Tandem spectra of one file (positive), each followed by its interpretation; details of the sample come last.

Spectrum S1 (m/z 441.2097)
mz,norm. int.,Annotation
121.063,31,C6H10NaO+
123.042,100,
137.057,30,C6H10NaO2+
177.089,30,C9H14NaO2+
179.071,31,C10H11O3+
181.083,48,C8H14NaO3+
195.100,41,C9H16NaO3+
197.079,37,C8H14NaO4+
209.078,37,C9H14NaO4+
223.095,29,C10H16NaO4+
235.132,32,
237.111,58,
251.124,37,C12H20NaO4+ (C8H14O5 lost)
255.121,49,C11H20NaO5+ (C9H14O4 lost)
Assignment: C20H34NaO9+; most likely C20H34O9 as [M+Na]+. No structure assigned. A better scan would help confirm this. Estimated probability 0.81. RT 681 s.

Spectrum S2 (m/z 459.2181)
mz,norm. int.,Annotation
121.063,25,C6H10NaO+
123.042,100,
137.056,53,C6H10NaO2+
179.067,22,C8H12NaO3+
181.084,31,C8H14NaO3+
183.062,40,C7H12NaO4+
195.098,25,C9H16NaO3+
197.078,35,C8H14NaO4+
209.078,23,C9H14NaO4+
237.110,31,C11H18NaO4+
255.118,47,
269.136,23,C12H22NaO5+ (C8H14O5 lost)
457.239,21,
457.347,23,
Assignment: Best ion formula, uncertain: C20H36NaO10+. This ion alone may not settle the call. Estimated probability 0.71. RT 618 s.

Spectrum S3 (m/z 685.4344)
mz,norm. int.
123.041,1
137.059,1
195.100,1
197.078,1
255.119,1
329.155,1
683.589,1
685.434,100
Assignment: The ion is C42H63NaO4P+. This ion alone may not settle the call. RT 660 s.

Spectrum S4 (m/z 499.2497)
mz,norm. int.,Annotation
123.042,96,
137.057,43,C6H10NaO2+
179.067,41,C8H12NaO3+
181.084,100,C8H14NaO3+
193.084,42,C9H14NaO3+
195.100,40,C9H16NaO3+
197.079,35,C8H14NaO4+
209.077,35,C9H14NaO4+
223.095,37,C10H16NaO4+
237.108,72,C11H18NaO4+
251.127,40,
255.120,62,
295.148,50,
499.247,34,precursor
Assignment: Best ion formula, uncertain: C23H40NaO10+. A better scan would help confirm this. Estimated probability 0.73. RT 652 s.

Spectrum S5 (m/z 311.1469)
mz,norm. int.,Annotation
123.042,28,
123.079,15,
179.067,23,C8H12NaO3+ (C6H12O3 lost)
181.084,100,C8H14NaO3+ (C6H10O3 lost)
182.088,12,
183.064,38,C7H12NaO4+ (C7H12O2 lost)
193.082,12,C9H14NaO3+ (C5H10O3 lost)
237.111,25,
251.089,14,C11H16NaO5+ (C3H8O lost)
251.125,26,C12H20NaO4+ (C2H4O2 lost)
253.140,14,C12H22NaO4+ (C2H2O2 lost)
309.131,34,
309.170,17,
311.146,23,precursor
Assignment: Best ion formula, uncertain: C14H24NaO6+. The call may need more than this one scan. Estimated probability 0.56. RT 671 s.

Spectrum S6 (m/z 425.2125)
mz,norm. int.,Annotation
123.042,100,
137.058,29,C6H10NaO2+
179.068,33,C8H12NaO3+
179.104,34,C9H16NaO2+
181.082,42,
183.061,42,
197.078,30,C8H14NaO4+
209.079,60,C9H14NaO4+
221.114,33,C11H18NaO3+
223.093,33,C10H16NaO4+
237.110,60,C11H18NaO4+ (C9H16O4 lost)
295.149,40,
423.197,38,
423.236,42,
Assignment: C20H34NaO8+; most likely C20H34O8 as [M+Na]+. No structure assigned. A better scan would help confirm this. Estimated probability 0.84. RT 621 s.

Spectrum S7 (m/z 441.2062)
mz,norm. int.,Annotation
123.041,100,
137.057,29,C6H10NaO2+
177.086,33,
179.068,25,C8H12NaO3+
181.082,37,C8H14NaO3+
183.062,24,C7H12NaO4+
193.084,43,C9H14NaO3+
197.077,39,
209.078,35,C9H14NaO4+
237.108,58,
237.145,29,C12H22NaO3+
255.118,52,
267.117,25,
295.149,28,
Assignment: Best ion formula, uncertain: C20H34NaO9+. A better scan would help confirm this. Estimated probability 0.79. RT 614 s.

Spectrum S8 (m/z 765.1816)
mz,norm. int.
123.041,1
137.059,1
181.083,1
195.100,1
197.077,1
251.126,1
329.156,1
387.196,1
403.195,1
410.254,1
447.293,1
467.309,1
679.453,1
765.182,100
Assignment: Best ion formula, uncertain: C32H38NaO20+. A better scan would help confirm this. RT 647 s.

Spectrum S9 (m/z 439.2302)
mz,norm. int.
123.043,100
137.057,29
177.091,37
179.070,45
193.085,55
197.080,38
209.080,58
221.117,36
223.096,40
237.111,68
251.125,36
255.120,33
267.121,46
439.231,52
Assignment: Tentative formulas, best first: C21H36NaO8+ 0.17. RT 699 s.

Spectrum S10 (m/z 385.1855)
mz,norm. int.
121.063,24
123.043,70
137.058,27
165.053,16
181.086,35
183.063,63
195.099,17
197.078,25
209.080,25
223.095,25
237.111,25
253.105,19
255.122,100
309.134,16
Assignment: Reads as calcium adduct ion (CaC17H33N2O3S+). Estimated probability 0.59. RT 704 s.

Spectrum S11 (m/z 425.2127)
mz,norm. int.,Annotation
123.041,100,
177.088,42,C9H14NaO2+
179.105,30,
181.082,48,
183.064,27,
193.082,45,C9H14NaO3+
195.099,37,C9H16NaO3+
197.078,36,C8H14NaO4+
209.081,45,
221.114,32,C11H18NaO3+
223.094,30,C10H16NaO4+
237.110,89,C11H18NaO4+ (C9H16O4 lost)
251.124,28,C12H20NaO4+ (C8H14O4 lost)
295.150,43,C14H24NaO5+ (C6H10O3 lost)
Assignment: Best ion formula, uncertain: C20H34NaO8+. A better scan would help confirm this. Estimated probability 0.64. RT 652 s.

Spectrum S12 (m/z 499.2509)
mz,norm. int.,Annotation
123.042,100,
137.058,39,C6H10NaO2+
177.089,32,C9H14NaO2+
179.068,33,C8H12NaO3+
181.084,71,C8H14NaO3+
193.081,30,
195.099,48,C9H16NaO3+
197.080,43,
209.080,38,
223.094,40,C10H16NaO4+
235.130,39,C12H20NaO3+
237.110,55,C11H18NaO4+
255.121,55,C11H20NaO5+
295.152,47,
Assignment: Best ion formula, uncertain: C23H40NaO10+. A better scan would help confirm this. Estimated probability 0.70. RT 683 s.

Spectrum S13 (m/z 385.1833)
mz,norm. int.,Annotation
121.062,20,C6H10NaO+
123.042,100,
137.058,22,C6H10NaO2+
179.068,18,C8H12NaO3+
181.083,57,C8H14NaO3+
183.062,59,C7H12NaO4+
195.101,27,
197.078,28,C8H14NaO4+ (C9H16O4 lost)
209.077,23,C9H14NaO4+ (C8H16O4 lost)
223.095,19,C10H16NaO4+ (C7H14O4 lost)
237.108,25,
251.126,17,C12H20NaO4+ (C5H10O4 lost)
255.120,95,C11H20NaO5+ (C6H10O3 lost)
385.180,19,precursor
Assignment: Best ion formula, uncertain: C17H30NaO8+. Estimated probability 0.60. RT 675 s.

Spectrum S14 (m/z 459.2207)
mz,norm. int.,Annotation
123.042,100,
137.058,51,C6H10NaO2+
165.052,28,C7H10NaO3+
179.067,25,C8H12NaO3+
181.083,24,C8H14NaO3+
183.063,38,C7H12NaO4+
193.084,33,C9H14NaO3+
197.079,45,C8H14NaO4+
223.095,22,C10H16NaO4+
251.124,20,C12H20NaO4+
253.109,23,
255.121,84,C11H20NaO5+
269.136,29,C12H22NaO5+ (C8H14O5 lost)
457.340,34,
Assignment: Best ion formula, uncertain: C20H36NaO10+. This ion alone may not settle the call. Estimated probability 0.50. RT 688 s.

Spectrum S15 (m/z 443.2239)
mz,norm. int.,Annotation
123.041,100,
137.057,36,C6H10NaO2+
165.052,25,C7H10NaO3+
179.068,19,C8H12NaO3+
181.082,43,C8H14NaO3+
183.063,37,C7H12NaO4+
193.082,20,C9H14NaO3+
197.079,37,C8H14NaO4+
209.078,29,C9H14NaO4+
223.094,24,C10H16NaO4+
237.109,41,C11H18NaO4+
251.126,22,C12H20NaO4+ (C8H16O5 lost)
255.118,62,
443.224,44,precursor
Assignment: Best ion formula, uncertain: C20H36NaO9+. A better scan would help confirm this. Estimated probability 0.72. RT 658 s.

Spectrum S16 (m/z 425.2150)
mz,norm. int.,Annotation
123.043,100,
137.056,36,C6H10NaO2+
177.090,29,C9H14NaO2+
181.085,67,C8H14NaO3+
183.065,36,C9H11O4+
193.083,40,C9H14NaO3+
209.078,45,C9H14NaO4+
223.093,42,C10H16NaO4+
235.130,50,C12H20NaO3+ (C8H14O5 lost)
237.110,77,C11H18NaO4+ (C9H16O4 lost)
251.124,27,C12H20NaO4+ (C8H14O4 lost)
295.152,48,
423.226,37,
425.216,34,precursor
Assignment: C20H34NaO8+; most likely C20H34O8 as [M+Na]+. No structure assigned. A better scan would help confirm this. Estimated probability 0.75. RT 683 s.

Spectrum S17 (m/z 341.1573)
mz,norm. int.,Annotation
121.062,18,C6H10NaO+
123.042,38,
123.082,13,
125.020,10,C4H6NaO3+
139.072,11,C6H12NaO2+
165.052,13,C7H10NaO3+ (C8H16O4 lost)
181.082,12,
183.063,65,C7H12NaO4+ (C8H14O3 lost)
209.079,100,C9H14NaO4+ (C6H12O3 lost)
211.094,14,C9H16NaO4+ (C6H10O3 lost)
223.094,11,C10H16NaO4+ (C5H10O3 lost)
255.116,18,
339.143,10,
341.157,41,precursor
Assignment: Best ion formula, uncertain: C15H26NaO7+. The call may need more than this one scan. Estimated probability 0.60. RT 666 s.

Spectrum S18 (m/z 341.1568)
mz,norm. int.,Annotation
109.101,9,C8H13+
121.062,11,C6H10NaO+
123.041,37,
137.060,11,C8H9O2+
165.053,11,C7H10NaO3+ (C8H16O4 lost)
181.085,18,
183.061,39,
193.084,21,C9H14NaO3+ (C6H12O4 lost)
197.076,16,
209.078,100,C9H14NaO4+ (C6H12O3 lost)
225.075,10,C9H14NaO5+ (C6H12O2 lost)
255.120,24,C11H20NaO5+ (C4H6O2 lost)
339.177,10,
341.154,36,precursor
Assignment: Best ion formula, uncertain: C15H26NaO7+. The call may need more than this one scan. Estimated probability 0.68. RT 632 s.

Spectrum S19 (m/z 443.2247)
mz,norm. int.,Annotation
121.063,30,C6H10NaO+
123.042,100,
137.057,29,C6H10NaO2+
181.083,56,C8H14NaO3+
183.062,34,C7H12NaO4+
193.083,36,C9H14NaO3+
197.079,35,C8H14NaO4+
209.078,44,C9H14NaO4+
237.108,47,C11H18NaO4+
253.107,28,C11H18NaO5+ (C9H18O4 lost)
255.119,55,C11H20NaO5+ (C9H16O4 lost)
295.150,28,C14H24NaO5+ (C6H12O4 lost)
311.147,28,C14H24NaO6+ (C6H12O3 lost)
443.228,35,precursor
Assignment: Best ion formula, uncertain: C20H36NaO9+. This ion alone may not settle the call. Estimated probability 0.72. RT 637 s.

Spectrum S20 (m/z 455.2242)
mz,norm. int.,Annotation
121.063,29,C6H10NaO+
123.041,100,
137.057,44,C6H10NaO2+
181.084,51,C8H14NaO3+
193.084,40,C9H14NaO3+
197.079,46,C8H14NaO4+
209.079,87,C9H14NaO4+
223.094,36,C10H16NaO4+
235.131,27,C12H20NaO3+
237.111,29,
251.126,32,C12H20NaO4+
253.104,26,C11H18NaO5+
255.120,37,C11H20NaO5+
267.118,51,C12H20NaO5+ (C9H16O4 lost)
Assignment: C21H36NaO9+; most likely C21H36O9 as [M+Na]+. No structure assigned. A better scan would help confirm this. Estimated probability 0.72. RT 665 s.

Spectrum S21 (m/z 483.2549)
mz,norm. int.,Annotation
121.063,29,C6H10NaO+
123.042,100,
179.068,47,C8H12NaO3+
179.106,26,
181.083,65,C8H14NaO3+
193.084,27,C9H14NaO3+
195.101,37,
209.078,34,C9H14NaO4+
235.132,49,
237.109,48,C11H18NaO4+
255.121,35,C11H20NaO5+
351.178,36,C17H28NaO6+ (C6H12O3 lost)
481.245,38,
483.257,34,precursor
Assignment: Best ion formula, uncertain: C23H40NaO9+. A better scan would help confirm this. Estimated probability 0.68. RT 643 s.

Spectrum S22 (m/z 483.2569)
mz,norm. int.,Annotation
123.042,100,
177.089,36,C9H14NaO2+
181.084,76,C8H14NaO3+
195.100,39,C9H16NaO3+
197.081,37,C10H13O4+
209.079,39,
221.115,36,C11H18NaO3+
223.095,37,C10H16NaO4+
235.131,42,
237.111,70,
251.129,34,C14H19O4+
255.122,33,
295.151,33,C14H24NaO5+ (C9H16O4 lost)
483.256,41,precursor
Assignment: Best ion formula, uncertain: C23H40NaO9+. A better scan would help confirm this. Estimated probability 0.55. RT 711 s.

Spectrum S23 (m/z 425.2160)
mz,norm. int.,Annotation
123.042,100,
177.088,35,C9H14NaO2+
179.104,37,C9H16NaO2+
181.083,57,C8H14NaO3+
193.085,37,
195.101,35,
209.079,34,C9H14NaO4+
221.116,40,
223.094,37,C10H16NaO4+
237.111,68,
293.136,38,C14H22NaO5+ (C6H12O3 lost)
295.152,50,C14H24NaO5+ (C6H10O3 lost)
423.230,36,
425.214,39,precursor
Assignment: C20H34NaO8+; most likely C20H34O8 as [M+Na]+. No structure assigned. Estimated probability 0.88. RT 715 s.

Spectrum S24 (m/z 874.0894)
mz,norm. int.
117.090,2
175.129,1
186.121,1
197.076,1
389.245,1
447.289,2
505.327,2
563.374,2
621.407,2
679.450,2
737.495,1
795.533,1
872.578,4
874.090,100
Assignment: Unassigned. RT 590 s.

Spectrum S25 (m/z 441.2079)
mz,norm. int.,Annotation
121.062,28,C6H10NaO+
123.042,100,
177.088,37,C9H14NaO2+
181.084,32,C8H14NaO3+
193.084,42,C9H14NaO3+
195.099,33,C9H16NaO3+
197.078,32,C8H14NaO4+
209.077,55,
223.092,32,
235.128,46,
237.109,50,C11H18NaO4+
251.124,35,C12H20NaO4+ (C8H14O5 lost)
255.120,59,C11H20NaO5+ (C9H14O4 lost)
439.228,29,
Assignment: Best ion formula, uncertain: C20H34NaO9+. A better scan would help confirm this. Estimated probability 0.67. RT 649 s.

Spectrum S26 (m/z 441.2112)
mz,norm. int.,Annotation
121.063,28,C6H10NaO+
123.043,100,
137.057,42,C6H10NaO2+
181.085,46,
183.065,45,
193.085,25,
197.078,43,C8H14NaO4+
209.079,42,C9H14NaO4+
223.095,26,
235.130,34,C12H20NaO3+
237.109,37,C11H18NaO4+
251.126,26,
255.122,37,
439.230,29,
Assignment: Best ion formula, uncertain: C20H34NaO9+. A better scan would help confirm this. Estimated probability 0.67. RT 712 s.

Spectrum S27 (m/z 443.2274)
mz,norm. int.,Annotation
121.064,26,
123.043,100,
137.059,44,
179.069,24,
181.085,50,
183.065,21,
195.098,24,C9H16NaO3+
197.080,47,
223.096,22,
237.111,47,
237.148,21,
251.129,27,
255.122,48,
443.229,31,precursor
Assignment: Best ion formula, uncertain: C20H36NaO9+. A better scan would help confirm this. Estimated probability 0.55. RT 699 s.

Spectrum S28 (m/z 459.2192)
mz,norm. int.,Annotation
123.041,100,
137.058,36,C6H10NaO2+
165.052,29,C7H10NaO3+
179.067,20,
181.082,30,C8H14NaO3+
183.063,26,C7H12NaO4+
193.085,23,C9H14NaO3+
195.100,27,C9H16NaO3+
197.078,32,C8H14NaO4+
209.077,18,C9H14NaO4+
255.121,57,
269.137,32,
329.156,21,C14H26NaO7+ (C6H10O3 lost)
457.328,17,
Assignment: Best ion formula, uncertain: C20H36NaO10+. This ion alone may not settle the call. Estimated probability 0.76. RT 658 s.

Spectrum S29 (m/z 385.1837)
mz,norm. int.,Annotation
121.062,30,C6H10NaO+
123.042,95,
137.058,25,C6H10NaO2+
165.052,16,C7H10NaO3+
179.068,24,C8H12NaO3+
179.105,16,C9H16NaO2+
181.084,35,C8H14NaO3+
183.062,58,C7H12NaO4+
193.084,20,C9H14NaO3+ (C8H16O5 lost)
195.099,25,C9H16NaO3+ (C8H14O5 lost)
197.079,29,C8H14NaO4+ (C9H16O4 lost)
225.073,16,C9H14NaO5+ (C8H16O3 lost)
237.110,26,C11H18NaO4+ (C6H12O4 lost)
255.120,100,C11H20NaO5+ (C6H10O3 lost)
Assignment: Best ion formula, uncertain: C17H30NaO8+. Estimated probability 0.60. RT 644 s.

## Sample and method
Sample origin: Mus musculus
Mass spectrometer: maXis
Preparation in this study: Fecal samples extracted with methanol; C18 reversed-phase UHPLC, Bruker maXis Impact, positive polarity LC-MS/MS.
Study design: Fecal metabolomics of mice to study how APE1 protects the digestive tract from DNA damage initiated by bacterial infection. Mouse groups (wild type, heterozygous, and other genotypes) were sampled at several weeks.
Material: feces
Extract: methanol
Method: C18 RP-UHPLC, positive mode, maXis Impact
Title: SEED Mouse Fecal
